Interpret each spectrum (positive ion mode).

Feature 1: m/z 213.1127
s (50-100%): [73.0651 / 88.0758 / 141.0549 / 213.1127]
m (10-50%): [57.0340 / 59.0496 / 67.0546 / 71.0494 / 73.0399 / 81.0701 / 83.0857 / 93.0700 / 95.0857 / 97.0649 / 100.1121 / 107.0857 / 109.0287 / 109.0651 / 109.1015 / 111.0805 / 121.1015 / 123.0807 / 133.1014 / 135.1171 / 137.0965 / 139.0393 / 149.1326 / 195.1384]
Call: Losses from the precursor: C5H8O4 to 81.0701, C6H10O4 to 67.0546. Low-mass fragments fit 141.0549 C7H9O3+, 139.0393 C7H7O3+, 137.0965 C9H13O+, 135.1171 C10H15+, 133.1014 C10H13+, 123.0807 C8H11O+, 121.1015 C9H13+, 111.0805 C7H11O+, 109.1015 C8H13+, 109.0651 C7H9O+, 109.0287 C6H5O2+, 107.0857 C8H11+, 97.0649 C6H9O+, 95.0857 C7H11+, 93.0700 C7H9+, 88.0758 C4H10NO+, 83.0857 C6H11+, 81.0701 C6H9+, 73.0651 C4H9O+, 71.0494 C4H7O+, 67.0546 C5H7+, 59.0496 C3H7O+, 57.0340 C3H5O+. No formula scored well. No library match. It comes off at 284 s.

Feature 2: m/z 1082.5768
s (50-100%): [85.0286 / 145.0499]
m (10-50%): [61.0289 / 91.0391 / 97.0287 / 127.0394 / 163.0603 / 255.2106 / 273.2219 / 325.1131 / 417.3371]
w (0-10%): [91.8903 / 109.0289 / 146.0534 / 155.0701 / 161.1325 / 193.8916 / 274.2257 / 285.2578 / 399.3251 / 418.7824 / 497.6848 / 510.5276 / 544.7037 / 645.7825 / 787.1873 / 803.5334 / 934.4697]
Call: Tentatively CC1CCC2(OC1)OC1CC3C4CCC5CC(OC6OC(CO)C(OC7OC(COC8OC(CO)C(O)C(O)C8O)C(O)C(O)C7OC7OC(CO)C(O)C(O)C7O)C(O)C6O)CCC5(C)C4CCC3(C)C1C2C or a related isomer (C51H84O23, [M+NH4]+). Class: Steroids and steroid derivatives. It comes off at 288 s.
Assigned peaks: 61.0289 = C2H5O2+ | 85.0286 = C4H5O2+ | 91.0391 = C3H7O3+ | 97.0287 = C5H5O2+ | 109.0289 = C6H5O2+ | 127.0394 = C6H7O3+ | 145.0499 = C6H9O4+ | 155.0701 = C8H11O3+ | 161.1325 = C12H17+ | 163.0603 = C6H11O5+ | 255.2106 = C19H27+ | 273.2219 = C19H29O+ | 285.2578 = C21H33+ | 325.1131 = C12H21O10+ | 417.3371 = C27H45O3+ | 803.5334 = C46H75O11+

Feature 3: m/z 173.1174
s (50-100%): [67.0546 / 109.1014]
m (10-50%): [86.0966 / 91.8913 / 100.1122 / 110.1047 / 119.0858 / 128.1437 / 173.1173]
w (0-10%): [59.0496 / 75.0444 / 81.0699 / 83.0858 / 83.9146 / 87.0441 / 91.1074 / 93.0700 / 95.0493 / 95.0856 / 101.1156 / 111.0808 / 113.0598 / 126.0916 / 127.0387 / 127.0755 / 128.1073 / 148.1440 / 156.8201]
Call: Losses from the precursor: 3 H2O to 119.0858, CH2O2 + H2O to 109.1014. Low-mass fragments fit 128.1073 C7H14NO+, 127.0755 C7H11O2+, 126.0916 C7H12NO+, 113.0598 C6H9O2+, 111.0808 C7H11O+, 109.1014 C8H13+, 100.1122 C6H14N+, 95.0856 C7H11+, 87.0441 C4H7O2+, 83.0858 C6H11+, 67.0546 C5H7+, 59.0496 C3H7O+. No formula scored well. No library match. It comes off at 292 s.

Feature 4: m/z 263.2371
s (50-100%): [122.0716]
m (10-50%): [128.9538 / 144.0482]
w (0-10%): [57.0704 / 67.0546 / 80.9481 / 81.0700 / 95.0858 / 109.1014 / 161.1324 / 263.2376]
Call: Ion formula probably C18H31O+. This ion alone may not settle the call. It comes off at 295 s.

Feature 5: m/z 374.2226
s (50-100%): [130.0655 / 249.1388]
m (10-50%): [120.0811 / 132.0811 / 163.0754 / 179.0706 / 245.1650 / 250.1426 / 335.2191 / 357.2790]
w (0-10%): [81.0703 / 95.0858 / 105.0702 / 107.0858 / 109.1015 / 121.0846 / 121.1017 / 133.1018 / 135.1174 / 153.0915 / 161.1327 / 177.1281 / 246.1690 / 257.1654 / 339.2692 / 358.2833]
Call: C24H28N3O+; most likely C24H27N3O as [M+H]+. No structure assigned. It comes off at 297 s.
Assigned peaks: 81.0703 = C6H9+ | 95.0858 = C7H11+ | 105.0702 = C8H9+ | 107.0858 = C8H11+ | 109.1015 = C8H13+ | 120.0811 = C8H10N+ | 121.1017 = C9H13+ | 130.0655 = C9H8N+ | 132.0811 = C9H10N+ | 133.1018 = C10H13+ | 135.1174 = C10H15+ | 161.1327 = C12H17+ | 177.1281 = C12H17O+ | 245.1650 = C15H21N2O+ | 249.1388 = C17H17N2+ | 257.1654 = C16H21N2O+

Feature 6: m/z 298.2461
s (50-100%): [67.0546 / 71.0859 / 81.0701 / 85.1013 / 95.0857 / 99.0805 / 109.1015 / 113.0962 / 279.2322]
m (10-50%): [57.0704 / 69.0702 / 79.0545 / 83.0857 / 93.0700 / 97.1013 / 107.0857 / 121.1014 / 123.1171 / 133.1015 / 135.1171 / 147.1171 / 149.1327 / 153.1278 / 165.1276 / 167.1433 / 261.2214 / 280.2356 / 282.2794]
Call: Ion formula probably C18H33O3+. The selected precursor is its M+1 isotope peak. It comes off at 297 s.

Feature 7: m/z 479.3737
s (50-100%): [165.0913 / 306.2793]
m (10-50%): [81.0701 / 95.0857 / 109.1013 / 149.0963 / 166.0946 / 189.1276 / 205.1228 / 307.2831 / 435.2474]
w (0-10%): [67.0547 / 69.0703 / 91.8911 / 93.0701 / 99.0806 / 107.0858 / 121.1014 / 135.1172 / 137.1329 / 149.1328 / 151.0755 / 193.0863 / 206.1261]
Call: C29H51O5+; most likely C29H50O5 as [M+H]+. No structure assigned. Class: Prenol lipids. It comes off at 300 s.
Assigned peaks: 67.0547 = C5H7+ | 69.0703 = C5H9+ | 81.0701 = C6H9+ | 93.0701 = C7H9+ | 95.0857 = C7H11+ | 99.0806 = C6H11O+ | 107.0858 = C8H11+ | 109.1013 = C8H13+ | 121.1014 = C9H13+ | 135.1172 = C10H15+ | 137.1329 = C10H17+ | 149.0963 = C10H13O+ | 149.1328 = C11H17+ | 151.0755 = C9H11O2+ | 165.0913 = C10H13O2+ | 189.1276 = C13H17O+ | 193.0863 = C11H13O3+ | 205.1228 = C13H17O2+
Structure candidates for C29H50O5 [M+H]+, most likely first: 14% Cc1c(C)c2c(c(C)c1O)CCC(C)(CCCC(CO)CCCC(CO)CCCC(C)CO)O2 | 13% Cc1c(C)c2c(c(C)c1O)CCC(C)(CCCC(C)CCCC(C)(O)CCC(O)C(C)(C)O)O2 | 7% CCC(O)C(O)CCC(C)(O)CCCC(C)CCCC1(C)CCc2c(C)c(O)c(C)c(C)c2O1 | 66% something else

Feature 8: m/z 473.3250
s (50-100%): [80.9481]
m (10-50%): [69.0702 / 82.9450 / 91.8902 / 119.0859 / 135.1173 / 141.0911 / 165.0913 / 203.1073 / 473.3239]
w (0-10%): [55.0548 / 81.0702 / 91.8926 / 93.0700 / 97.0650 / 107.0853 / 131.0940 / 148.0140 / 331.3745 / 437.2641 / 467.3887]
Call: The ion is C27H46NaO5+. This ion alone may not settle the call. Some main peaks are unassigned, so the spectrum may be mixed. It comes off at 301 s.

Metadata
Organism: Homo sapiens
Instrument: Q Exactive
Study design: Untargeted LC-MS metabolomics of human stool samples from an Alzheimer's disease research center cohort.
Material: stool
Study: U19 Stanford ADRC Samples
MassIVE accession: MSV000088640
